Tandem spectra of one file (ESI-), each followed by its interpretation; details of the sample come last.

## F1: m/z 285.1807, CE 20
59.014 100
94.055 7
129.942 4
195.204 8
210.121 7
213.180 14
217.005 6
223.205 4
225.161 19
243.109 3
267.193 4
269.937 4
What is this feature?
Neutral losses: C2H4O2 to 225.161. Tentative formulas, best first: C14H25N2O4- (score 0.11, explains 46%). Elutes at 652 s.

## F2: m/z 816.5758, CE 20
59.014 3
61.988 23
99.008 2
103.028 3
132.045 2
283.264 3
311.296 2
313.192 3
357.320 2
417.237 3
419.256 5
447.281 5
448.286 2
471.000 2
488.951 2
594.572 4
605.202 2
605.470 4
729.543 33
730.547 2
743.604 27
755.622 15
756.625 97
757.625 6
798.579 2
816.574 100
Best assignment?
Tentative composition C44H83NO10P-. Elutes at 688 s.

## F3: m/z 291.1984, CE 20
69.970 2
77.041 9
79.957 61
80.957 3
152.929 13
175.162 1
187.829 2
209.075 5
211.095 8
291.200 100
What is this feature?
Tentative formulas, best first: C15H31O3S- (score 0.12, explains 42%). Elutes at 688 s.

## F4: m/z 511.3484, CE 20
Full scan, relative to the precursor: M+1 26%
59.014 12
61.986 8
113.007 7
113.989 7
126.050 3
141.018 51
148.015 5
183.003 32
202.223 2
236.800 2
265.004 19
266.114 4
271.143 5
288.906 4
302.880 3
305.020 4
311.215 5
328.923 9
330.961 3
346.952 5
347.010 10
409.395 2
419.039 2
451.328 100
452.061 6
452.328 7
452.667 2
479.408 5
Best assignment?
Neutral losses: C2H4O2 to 451.328. Elutes at 641 s.

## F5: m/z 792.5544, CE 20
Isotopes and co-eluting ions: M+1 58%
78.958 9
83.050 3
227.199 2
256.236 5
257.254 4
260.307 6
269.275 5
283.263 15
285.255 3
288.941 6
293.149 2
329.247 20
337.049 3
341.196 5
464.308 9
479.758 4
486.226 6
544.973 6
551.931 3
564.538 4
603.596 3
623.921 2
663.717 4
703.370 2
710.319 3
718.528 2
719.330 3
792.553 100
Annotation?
A weak lead: PE 40:5, C45H80NO8P, [M-H]-. Estimated probability 0.57. Elutes at 676 s.
Assigned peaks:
  792.553 C45H79NO8P- (precursor)
  564.538 C36H70NO3-
  486.226 C23H37NO8P-
  329.247 C22H33O2-
  285.255 C21H33-
  283.263 C18H35O2-
  227.199 C14H27O2-
  83.050 C5H7O-
  78.958 O3P-

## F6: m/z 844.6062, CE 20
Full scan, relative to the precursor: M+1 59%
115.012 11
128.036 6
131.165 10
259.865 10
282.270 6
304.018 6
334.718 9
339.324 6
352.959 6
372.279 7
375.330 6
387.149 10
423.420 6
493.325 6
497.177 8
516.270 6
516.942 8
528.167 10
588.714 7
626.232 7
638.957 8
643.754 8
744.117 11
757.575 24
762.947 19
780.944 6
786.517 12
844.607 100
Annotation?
Tentative composition C46H87NO10P-. Elutes at 746 s.

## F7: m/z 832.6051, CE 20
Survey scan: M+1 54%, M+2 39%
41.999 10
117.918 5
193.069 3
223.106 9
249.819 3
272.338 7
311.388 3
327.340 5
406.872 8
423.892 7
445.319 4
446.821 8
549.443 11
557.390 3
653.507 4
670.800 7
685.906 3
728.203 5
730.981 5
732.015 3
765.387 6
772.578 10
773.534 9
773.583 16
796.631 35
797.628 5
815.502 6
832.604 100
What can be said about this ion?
Neutral losses: HCl to 796.631, C3H9N to 773.534, C2H4O2 to 772.578. Elutes at 689 s.

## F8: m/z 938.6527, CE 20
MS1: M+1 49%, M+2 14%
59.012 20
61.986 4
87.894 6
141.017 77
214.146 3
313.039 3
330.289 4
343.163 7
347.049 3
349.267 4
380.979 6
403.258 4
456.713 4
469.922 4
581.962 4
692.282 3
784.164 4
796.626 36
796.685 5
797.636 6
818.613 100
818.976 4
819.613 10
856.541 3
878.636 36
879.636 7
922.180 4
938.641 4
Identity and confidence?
Neutral losses: C2H4O2 to 878.636. Elutes at 679 s.

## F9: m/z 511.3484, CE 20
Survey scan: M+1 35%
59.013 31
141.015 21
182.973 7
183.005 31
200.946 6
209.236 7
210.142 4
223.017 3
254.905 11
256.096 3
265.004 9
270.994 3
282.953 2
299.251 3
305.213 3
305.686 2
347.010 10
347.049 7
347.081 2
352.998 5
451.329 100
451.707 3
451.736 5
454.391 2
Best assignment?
Neutral losses: C2H4O2 to 451.329. Elutes at 660 s.

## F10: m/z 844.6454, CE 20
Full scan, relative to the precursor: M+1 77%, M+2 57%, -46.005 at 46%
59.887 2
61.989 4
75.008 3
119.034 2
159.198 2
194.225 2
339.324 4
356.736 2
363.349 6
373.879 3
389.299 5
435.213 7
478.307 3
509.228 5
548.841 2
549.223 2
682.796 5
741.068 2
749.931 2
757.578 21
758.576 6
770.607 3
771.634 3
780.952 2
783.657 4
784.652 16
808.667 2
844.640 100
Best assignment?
Neutral losses: HCl to 808.667. Elutes at 719 s.

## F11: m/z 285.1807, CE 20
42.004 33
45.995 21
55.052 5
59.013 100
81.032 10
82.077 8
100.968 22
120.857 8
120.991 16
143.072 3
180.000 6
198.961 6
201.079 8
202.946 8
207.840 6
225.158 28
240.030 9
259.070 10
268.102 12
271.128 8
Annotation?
Neutral losses: C2H4O2 to 225.158. Elutes at 641 s.

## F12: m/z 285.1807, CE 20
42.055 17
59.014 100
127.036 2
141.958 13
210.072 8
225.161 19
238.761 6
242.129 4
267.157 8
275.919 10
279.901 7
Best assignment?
Neutral losses: C2H4O2 to 225.161. Tentative formulas, best first: C14H25N2O4- (score 0.14, explains 40%). Elutes at 657 s.

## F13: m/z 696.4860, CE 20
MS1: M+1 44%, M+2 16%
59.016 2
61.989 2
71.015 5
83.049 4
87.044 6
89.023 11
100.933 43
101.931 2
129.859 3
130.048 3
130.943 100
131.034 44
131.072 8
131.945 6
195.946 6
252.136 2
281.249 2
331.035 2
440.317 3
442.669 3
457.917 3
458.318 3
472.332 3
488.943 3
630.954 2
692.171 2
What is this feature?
No annotation. Elutes at 681 s.

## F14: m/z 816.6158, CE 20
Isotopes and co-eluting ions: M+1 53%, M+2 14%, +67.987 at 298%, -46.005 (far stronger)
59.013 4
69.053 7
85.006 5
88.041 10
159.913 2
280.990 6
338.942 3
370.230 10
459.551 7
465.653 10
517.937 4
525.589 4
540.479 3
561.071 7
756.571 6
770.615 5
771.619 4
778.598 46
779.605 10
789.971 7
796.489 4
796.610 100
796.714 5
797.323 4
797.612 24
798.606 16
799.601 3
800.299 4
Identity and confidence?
Neutral losses: H2O to 798.606, HF to 796.610. Elutes at 674 s.

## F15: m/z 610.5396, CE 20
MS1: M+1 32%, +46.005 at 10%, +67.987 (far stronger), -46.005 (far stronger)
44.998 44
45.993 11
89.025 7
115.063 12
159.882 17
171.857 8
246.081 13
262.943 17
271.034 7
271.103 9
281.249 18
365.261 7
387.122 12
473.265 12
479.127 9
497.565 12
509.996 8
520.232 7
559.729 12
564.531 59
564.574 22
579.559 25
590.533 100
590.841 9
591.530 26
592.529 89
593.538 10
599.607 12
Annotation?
Neutral losses: H2O to 592.529, HF to 590.533, CH2O2 to 564.531. Elutes at 683 s.

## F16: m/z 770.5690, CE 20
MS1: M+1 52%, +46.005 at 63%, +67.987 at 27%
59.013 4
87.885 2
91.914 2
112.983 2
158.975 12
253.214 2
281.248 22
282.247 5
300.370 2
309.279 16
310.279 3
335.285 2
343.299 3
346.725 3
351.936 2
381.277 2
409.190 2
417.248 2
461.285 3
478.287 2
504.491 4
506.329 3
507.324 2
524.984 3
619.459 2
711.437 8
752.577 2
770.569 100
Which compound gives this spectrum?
Probably PE 38:2, C43H82NO8P, as [M-H]-. Estimated probability 0.74. Elutes at 701 s.
Assigned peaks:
  770.569 C43H81NO8P- (precursor)
  506.329 C25H49NO7P-
  478.287 C23H45NO7P-
  343.299 C24H39O-
  309.279 C20H37O2-
  281.248 C18H33O2-
  253.214 C16H29O2-
  59.013 C2H3O2-

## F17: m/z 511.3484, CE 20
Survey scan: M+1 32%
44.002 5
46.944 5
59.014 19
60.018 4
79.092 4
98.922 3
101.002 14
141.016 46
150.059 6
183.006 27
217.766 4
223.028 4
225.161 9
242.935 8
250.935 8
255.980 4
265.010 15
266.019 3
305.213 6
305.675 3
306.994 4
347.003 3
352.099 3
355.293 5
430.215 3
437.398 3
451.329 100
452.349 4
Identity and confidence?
Neutral losses: C2H4O2 to 451.329. Elutes at 637 s.

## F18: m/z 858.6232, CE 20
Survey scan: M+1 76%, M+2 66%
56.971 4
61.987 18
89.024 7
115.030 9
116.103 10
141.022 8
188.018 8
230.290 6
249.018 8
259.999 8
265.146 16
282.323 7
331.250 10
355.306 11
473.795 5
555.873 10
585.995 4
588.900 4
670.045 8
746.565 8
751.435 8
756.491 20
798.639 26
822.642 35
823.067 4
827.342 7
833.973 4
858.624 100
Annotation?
Neutral losses: HCl to 822.642. Elutes at 691 s.

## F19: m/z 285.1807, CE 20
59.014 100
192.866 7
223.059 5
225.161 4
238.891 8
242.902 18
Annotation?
Tentative formulas, best first: C14H25N2O4- (score 0.15, explains 48%). The spectrum may be mixed. Elutes at 648 s.

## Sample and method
Study organism: Mesocricetus auratus
Instrument: Agilent 6545 QTOF
Run details: material: Brain; chromatography: Reversed phase; Agilent InfinityLab Poroshell 120 EC-C18 (100 x 3mm,2.7um)
Dataset: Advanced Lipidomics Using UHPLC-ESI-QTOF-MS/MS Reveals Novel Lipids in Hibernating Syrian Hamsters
